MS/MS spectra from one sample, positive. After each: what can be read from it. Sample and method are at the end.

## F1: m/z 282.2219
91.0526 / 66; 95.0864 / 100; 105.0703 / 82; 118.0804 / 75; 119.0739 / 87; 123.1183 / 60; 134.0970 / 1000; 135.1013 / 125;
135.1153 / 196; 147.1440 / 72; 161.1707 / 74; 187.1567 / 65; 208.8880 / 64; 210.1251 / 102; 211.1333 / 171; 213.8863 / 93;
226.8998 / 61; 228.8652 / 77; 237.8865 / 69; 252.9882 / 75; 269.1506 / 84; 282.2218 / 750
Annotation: [M+H]+ of C20H27N; probably DBDPA, CC(C)(C)c1ccc(Nc2ccc(C(C)(C)C)cc2)cc1 or a near isomer. This scan alone may not settle the call. It comes off at 12.2 min.
Structure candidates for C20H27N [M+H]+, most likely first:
DBDPA, CC(C)(C)c1ccc(Nc2ccc(C(C)(C)C)cc2)cc1 34%
N-phenyl-4-(2,4,4-trimethylpentan-2-yl)aniline, CC(C)(C)CC(C)(C)c1ccc(Nc2ccccc2)cc1 12%
not listed 54%
Peak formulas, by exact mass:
282.2218: C20H28N+ (precursor)
134.0970: C9H12N+
105.0703: C8H9+

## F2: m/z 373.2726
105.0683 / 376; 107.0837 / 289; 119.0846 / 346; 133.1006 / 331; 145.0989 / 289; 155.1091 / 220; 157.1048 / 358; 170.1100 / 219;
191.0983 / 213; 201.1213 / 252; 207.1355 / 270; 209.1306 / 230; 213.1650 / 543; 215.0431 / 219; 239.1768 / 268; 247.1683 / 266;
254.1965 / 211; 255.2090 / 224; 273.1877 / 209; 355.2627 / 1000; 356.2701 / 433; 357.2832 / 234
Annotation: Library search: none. No confident formula. Losses from the precursor: H2O to 355.2627. Small ions: 133.1006 C10H13+, 119.0846 C9H11+. It comes off at 12.3 min.

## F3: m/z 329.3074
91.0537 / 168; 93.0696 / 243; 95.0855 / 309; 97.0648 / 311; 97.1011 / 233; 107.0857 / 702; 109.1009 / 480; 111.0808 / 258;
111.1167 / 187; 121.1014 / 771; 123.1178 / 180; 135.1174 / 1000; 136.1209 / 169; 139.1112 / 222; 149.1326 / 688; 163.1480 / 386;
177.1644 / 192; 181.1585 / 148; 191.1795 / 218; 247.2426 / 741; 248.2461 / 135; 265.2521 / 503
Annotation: [M+H]+ of C20H40O3; a weak lead is ethyl 9-hydroxyoctadecanoate, CCCCCCCCCC(O)CCCCCCCC(=O)OCC or something close to it. It comes off at 12.4 min.
Structure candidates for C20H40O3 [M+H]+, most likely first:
ethyl 18-hydroxyoctadecanoate, CCOC(=O)CCCCCCCCCCCCCCCCCO 7%
ethyl 12-hydroxyoctadecanoate, CCCCCCC(O)CCCCCCCCCCC(=O)OCC 5%
ethyl 10-hydroxyoctadecanoate, CCCCCCCCC(O)CCCCCCCCC(=O)OCC 3%
ethyl 9-hydroxyoctadecanoate, CCCCCCCCCC(O)CCCCCCCC(=O)OCC 3%
not listed 82%
Peak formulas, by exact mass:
265.2521: C18H33O+
247.2426: C18H31+
177.1644: C13H21+
163.1480: C12H19+
149.1326: C11H17+
139.1112: C9H15O+
135.1174: C10H15+
121.1014: C9H13+
111.1167: C8H15+
111.0808: C7H11O+
109.1009: C8H13+
107.0857: C8H11+
97.1011: C7H13+
97.0648: C6H9O+
95.0855: C7H11+
93.0696: C7H9+
91.0537: C7H7+

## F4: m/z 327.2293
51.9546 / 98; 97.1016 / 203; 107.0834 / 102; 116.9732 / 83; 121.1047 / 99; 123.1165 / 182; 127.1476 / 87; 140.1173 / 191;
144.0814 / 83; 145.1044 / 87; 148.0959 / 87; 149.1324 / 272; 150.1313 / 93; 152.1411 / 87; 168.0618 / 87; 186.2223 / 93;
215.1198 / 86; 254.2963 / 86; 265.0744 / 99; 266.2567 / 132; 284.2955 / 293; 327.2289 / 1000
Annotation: Ion formula probably C20H32NaO2+. It comes off at 12.5 min.

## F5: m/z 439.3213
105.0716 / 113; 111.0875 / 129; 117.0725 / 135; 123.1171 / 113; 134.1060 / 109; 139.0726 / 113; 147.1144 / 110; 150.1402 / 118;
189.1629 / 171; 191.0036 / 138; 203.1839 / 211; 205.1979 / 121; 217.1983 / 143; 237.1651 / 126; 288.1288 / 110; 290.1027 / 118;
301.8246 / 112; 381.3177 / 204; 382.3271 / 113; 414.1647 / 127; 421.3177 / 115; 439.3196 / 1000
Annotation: Ion formula probably C29H43O3+. This scan alone may not settle the call. Some main peaks are unassigned, so the spectrum may be mixed. It comes off at 12.6 min.

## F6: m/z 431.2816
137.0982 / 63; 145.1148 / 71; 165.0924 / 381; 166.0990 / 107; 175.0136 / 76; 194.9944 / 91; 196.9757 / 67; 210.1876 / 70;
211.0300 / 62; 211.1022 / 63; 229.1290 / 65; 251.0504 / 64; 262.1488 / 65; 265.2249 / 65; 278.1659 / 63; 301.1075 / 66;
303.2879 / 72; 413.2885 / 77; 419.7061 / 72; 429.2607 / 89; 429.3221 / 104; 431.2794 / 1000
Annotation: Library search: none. No confident formula. It comes off at 13.2 min.

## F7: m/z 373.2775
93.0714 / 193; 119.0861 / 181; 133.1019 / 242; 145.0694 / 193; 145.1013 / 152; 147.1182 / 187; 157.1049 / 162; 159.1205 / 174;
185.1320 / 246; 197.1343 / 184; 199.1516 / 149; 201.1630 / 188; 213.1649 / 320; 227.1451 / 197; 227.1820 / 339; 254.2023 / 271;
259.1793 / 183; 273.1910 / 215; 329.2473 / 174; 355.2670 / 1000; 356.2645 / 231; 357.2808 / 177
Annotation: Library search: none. No confident formula. Losses from the precursor: H2O to 355.2670. Small ions: 145.1013 C11H13+, 119.0861 C9H11+. It comes off at 13.3 min.

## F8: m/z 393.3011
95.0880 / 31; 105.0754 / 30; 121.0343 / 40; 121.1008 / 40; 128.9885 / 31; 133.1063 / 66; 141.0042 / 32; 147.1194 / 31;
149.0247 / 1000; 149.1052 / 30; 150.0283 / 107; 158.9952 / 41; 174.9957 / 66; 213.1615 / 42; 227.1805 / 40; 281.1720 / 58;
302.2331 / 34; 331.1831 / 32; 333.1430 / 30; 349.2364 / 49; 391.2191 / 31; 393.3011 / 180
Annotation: Ion formula probably C24H41O4+. This scan alone may not settle the call. It comes off at 13.4 min.

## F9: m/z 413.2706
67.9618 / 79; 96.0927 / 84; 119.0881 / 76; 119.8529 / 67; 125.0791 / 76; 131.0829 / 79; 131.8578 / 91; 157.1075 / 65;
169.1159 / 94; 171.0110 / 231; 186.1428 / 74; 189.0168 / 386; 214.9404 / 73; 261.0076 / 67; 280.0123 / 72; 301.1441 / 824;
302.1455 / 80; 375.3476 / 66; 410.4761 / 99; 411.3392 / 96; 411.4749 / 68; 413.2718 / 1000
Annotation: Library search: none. No confident formula. Small ions: 157.1075 C6H13N4O+. It comes off at 13.4 min.

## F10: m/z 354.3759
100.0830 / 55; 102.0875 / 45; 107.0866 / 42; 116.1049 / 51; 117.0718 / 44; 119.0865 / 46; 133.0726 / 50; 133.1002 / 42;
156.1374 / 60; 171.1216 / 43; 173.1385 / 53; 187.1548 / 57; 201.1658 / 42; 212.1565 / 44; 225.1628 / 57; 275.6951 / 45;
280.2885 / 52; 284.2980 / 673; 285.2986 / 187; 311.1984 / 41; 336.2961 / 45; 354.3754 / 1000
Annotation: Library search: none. No confident formula. Small ions: 133.1002 C10H13+. It comes off at 13.8 min.

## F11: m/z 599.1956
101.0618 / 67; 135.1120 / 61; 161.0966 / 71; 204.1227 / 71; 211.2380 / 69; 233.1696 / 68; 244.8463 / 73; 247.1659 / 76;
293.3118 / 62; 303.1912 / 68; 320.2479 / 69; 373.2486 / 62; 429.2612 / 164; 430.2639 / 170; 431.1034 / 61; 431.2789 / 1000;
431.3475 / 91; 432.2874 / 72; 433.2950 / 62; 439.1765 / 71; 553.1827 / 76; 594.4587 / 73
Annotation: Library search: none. No confident formula. Small ions: 135.1120 C5H15N2O2+. It comes off at 14.3 min.

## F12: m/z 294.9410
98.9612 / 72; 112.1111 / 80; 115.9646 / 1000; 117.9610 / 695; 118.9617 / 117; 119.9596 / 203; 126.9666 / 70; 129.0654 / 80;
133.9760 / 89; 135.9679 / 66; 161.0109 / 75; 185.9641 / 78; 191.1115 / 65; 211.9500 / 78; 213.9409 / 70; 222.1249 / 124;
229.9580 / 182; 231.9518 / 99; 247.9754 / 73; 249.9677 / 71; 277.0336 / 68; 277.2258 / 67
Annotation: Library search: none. No confident formula. It comes off at 15.0 min.

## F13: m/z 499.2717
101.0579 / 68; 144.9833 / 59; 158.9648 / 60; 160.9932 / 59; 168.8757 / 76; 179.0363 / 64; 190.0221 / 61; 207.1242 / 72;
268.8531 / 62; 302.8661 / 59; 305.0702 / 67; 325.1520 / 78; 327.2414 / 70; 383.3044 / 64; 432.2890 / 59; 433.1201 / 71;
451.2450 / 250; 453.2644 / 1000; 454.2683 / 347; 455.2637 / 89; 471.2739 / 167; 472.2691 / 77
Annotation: Ion formula probably C29H39O7+. This scan alone may not settle the call. It comes off at 15.0 min.
Peak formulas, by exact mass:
471.2739: C28H39O6+
453.2644: C28H37O5+
451.2450: C28H35O5+

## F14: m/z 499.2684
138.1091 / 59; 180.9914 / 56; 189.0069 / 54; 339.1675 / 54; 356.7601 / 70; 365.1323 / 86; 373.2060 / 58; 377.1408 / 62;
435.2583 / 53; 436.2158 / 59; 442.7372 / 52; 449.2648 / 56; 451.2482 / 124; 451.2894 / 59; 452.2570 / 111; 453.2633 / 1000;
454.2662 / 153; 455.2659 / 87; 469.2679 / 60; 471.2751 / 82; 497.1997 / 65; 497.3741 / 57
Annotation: Ion formula probably C29H39O7+. It comes off at 15.2 min.
Peak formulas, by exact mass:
471.2751: C28H39O6+
453.2633: C28H37O5+
452.2570: C28H36O5+•
451.2482: C28H35O5+

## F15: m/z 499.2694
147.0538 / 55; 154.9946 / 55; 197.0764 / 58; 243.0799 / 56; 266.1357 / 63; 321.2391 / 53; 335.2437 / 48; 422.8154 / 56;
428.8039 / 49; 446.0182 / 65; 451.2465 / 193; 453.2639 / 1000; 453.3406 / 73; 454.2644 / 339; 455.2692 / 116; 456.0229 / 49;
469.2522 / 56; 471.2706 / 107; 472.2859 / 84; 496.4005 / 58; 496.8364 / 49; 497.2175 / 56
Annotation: Ion formula probably C29H39O7+. It comes off at 15.2 min.
Peak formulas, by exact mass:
471.2706: C28H39O6+
453.2639: C28H37O5+
451.2465: C28H35O5+
243.0799: C18H11O+

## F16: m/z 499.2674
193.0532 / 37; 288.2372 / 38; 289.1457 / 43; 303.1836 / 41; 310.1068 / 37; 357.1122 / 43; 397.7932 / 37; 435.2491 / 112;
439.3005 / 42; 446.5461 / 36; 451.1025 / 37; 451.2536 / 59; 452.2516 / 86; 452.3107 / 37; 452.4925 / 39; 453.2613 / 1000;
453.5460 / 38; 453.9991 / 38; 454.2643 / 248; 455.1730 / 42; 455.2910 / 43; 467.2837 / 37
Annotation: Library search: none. No confident formula. Losses from the precursor: CH2O2 to 453.2613, CH2O2 + H2O to 435.2491. It comes off at 15.5 min.

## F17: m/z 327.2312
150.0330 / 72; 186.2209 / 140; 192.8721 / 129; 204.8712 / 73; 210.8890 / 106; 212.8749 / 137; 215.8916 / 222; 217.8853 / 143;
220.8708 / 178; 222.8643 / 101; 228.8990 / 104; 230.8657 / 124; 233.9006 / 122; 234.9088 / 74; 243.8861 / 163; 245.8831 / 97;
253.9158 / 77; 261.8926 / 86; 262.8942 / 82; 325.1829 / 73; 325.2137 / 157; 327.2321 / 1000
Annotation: Ion formula probably C22H31O2+. Some main peaks are unassigned, so the spectrum may be mixed. It comes off at 15.7 min.

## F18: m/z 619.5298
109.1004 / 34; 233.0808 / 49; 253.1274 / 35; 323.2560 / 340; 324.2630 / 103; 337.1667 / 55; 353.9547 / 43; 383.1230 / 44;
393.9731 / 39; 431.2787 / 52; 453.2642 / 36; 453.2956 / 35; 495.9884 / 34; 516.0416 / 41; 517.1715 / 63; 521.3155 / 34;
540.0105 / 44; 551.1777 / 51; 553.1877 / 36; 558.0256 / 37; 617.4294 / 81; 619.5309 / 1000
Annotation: Ion formula probably C39H71O5+. It comes off at 15.7 min.

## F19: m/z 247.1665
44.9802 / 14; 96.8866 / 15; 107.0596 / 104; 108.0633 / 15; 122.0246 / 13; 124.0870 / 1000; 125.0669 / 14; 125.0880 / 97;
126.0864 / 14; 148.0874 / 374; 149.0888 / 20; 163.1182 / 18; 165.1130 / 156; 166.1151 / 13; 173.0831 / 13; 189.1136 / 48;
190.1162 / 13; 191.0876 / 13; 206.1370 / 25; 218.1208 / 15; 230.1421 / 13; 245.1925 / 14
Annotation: Ion formula probably C12H19N6+. It comes off at 16.2 min.
Peak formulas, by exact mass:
189.1136: C10H13N4+
165.1130: C8H13N4+
148.0874: C8H10N3+
124.0870: C6H10N3+
107.0596: C6H7N2+

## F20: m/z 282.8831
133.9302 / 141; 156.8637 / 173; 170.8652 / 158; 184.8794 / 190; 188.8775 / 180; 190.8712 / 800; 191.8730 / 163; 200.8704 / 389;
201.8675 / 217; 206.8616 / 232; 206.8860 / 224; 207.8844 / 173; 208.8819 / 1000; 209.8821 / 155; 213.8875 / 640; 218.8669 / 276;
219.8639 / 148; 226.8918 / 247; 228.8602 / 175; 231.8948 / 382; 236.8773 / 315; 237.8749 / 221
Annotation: Likely inorganic or metal-containing ion. It comes off at 16.5 min.

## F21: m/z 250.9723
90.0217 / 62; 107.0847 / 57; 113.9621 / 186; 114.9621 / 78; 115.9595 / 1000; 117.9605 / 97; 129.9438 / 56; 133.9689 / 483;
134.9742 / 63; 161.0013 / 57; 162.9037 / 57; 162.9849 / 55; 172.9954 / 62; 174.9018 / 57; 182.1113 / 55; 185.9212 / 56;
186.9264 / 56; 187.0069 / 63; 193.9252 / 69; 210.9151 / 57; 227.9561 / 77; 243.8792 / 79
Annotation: Likely inorganic or metal-containing ion. This scan alone may not settle the call. It comes off at 16.7 min.

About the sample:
The study covers: Homo sapiens, Rattus norvegicus
Instrument: maXis
Preparation in this study: Stool extracts, C18 reversed-phase UHPLC, Bruker maXis Impact QTOF, positive polarity LC-MS/MS.
Method: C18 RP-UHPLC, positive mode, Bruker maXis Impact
Material: stool
Project: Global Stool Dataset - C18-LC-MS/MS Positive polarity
